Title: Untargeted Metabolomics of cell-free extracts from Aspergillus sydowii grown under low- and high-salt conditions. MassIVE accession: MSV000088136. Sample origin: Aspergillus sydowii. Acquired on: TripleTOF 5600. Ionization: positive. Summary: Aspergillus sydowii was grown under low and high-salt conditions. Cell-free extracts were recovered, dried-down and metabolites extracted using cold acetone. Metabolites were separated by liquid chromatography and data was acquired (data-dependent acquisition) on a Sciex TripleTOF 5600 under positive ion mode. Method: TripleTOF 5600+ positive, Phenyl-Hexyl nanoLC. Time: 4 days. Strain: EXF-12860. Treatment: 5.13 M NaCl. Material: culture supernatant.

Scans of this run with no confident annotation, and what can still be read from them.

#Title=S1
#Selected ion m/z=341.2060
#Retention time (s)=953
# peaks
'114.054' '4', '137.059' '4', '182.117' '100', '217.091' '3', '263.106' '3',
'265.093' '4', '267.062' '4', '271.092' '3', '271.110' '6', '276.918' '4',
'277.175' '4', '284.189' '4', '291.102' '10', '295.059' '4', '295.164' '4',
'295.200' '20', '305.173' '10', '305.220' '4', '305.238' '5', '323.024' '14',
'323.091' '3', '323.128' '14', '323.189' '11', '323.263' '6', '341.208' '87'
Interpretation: Neutral losses: CH2O2 to 295.200. Ranked ion formulas (unconfirmed): C17H29N2O5+ (35% of fragment height).

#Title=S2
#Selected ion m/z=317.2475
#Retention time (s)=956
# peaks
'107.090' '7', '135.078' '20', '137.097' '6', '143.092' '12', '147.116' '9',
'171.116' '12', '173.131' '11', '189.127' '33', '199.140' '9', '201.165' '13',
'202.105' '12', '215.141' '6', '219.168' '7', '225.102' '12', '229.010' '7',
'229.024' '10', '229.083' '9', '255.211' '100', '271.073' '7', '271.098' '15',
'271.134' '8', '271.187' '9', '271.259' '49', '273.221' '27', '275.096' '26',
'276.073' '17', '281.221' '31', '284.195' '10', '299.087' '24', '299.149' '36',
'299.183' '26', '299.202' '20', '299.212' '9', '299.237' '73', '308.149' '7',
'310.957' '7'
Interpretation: Likely formula C21H32O2 ([M+H]+, ion C21H33O2+).

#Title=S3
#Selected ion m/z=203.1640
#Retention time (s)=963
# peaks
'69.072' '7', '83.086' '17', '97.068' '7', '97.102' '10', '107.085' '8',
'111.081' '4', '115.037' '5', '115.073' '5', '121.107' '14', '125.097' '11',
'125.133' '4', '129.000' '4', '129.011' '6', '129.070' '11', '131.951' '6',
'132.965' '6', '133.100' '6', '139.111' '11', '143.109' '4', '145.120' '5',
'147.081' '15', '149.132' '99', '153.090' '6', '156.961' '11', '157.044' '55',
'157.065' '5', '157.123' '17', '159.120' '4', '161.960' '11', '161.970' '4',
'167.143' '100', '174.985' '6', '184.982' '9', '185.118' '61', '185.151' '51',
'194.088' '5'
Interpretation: Likely formula C11H22O3 ([M+H]+, ion C11H23O3+). (p = 0.82).
Peak formulas, by exact mass: m/z 167.143 C11H19O+ loss of 2 H2O; m/z 157.123 C9H17O2+ loss of C2H6O; m/z 149.132 C11H17+ loss of 3 H2O; m/z 139.111 C9H15O+ loss of C2H8O2; m/z 125.133 C9H17+ loss of C2H6O3; m/z 125.097 C8H13O+ loss of C3H10O2; m/z 111.081 C7H11O+ loss of C4H12O2; m/z 97.102 C7H13+ loss of C4H10O3; m/z 83.086 C6H11+ loss of C5H12O3

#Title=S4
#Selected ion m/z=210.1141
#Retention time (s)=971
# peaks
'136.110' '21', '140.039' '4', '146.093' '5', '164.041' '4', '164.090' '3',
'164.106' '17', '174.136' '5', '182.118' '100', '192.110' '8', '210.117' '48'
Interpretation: Tentative composition C11H16NO3+. A better scan would help confirm this. (p = 0.77).
Peak formulas, by exact mass: m/z 182.118 C10H16NO2+ loss of CO

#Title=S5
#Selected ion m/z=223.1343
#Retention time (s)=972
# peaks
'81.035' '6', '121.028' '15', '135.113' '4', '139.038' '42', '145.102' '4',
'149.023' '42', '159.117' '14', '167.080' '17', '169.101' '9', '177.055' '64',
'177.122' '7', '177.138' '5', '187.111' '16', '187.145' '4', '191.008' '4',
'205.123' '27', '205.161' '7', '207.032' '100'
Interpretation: Neutral losses: H2O to 205.123. Small ions: 169.101 C13H13+, 159.117 C12H15+, 81.035 C5H5O+.

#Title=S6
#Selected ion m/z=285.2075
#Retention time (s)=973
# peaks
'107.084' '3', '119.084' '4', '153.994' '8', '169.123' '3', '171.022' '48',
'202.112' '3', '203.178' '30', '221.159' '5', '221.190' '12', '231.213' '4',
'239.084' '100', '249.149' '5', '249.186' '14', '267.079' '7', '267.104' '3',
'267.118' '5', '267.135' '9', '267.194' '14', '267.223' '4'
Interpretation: Tentative composition C16H29O4+. The call may need more than this one scan.

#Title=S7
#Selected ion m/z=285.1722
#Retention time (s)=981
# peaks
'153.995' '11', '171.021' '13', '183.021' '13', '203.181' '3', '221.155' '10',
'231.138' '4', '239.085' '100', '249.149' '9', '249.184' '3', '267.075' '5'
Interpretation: Tentative composition C15H25O5+. The call may need more than this one scan. Some main peaks are unassigned, so the spectrum may be mixed.

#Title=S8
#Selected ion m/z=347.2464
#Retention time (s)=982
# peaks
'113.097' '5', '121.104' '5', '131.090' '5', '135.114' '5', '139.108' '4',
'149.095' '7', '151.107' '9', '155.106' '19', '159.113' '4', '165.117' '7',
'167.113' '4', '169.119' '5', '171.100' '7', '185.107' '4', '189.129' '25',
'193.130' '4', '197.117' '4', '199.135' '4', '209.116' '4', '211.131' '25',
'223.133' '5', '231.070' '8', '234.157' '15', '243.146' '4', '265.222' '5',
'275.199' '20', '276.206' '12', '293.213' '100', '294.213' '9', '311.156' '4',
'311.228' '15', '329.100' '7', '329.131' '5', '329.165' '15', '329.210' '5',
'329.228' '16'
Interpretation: Tentative composition C18H35O6+. This ion alone may not settle the call.
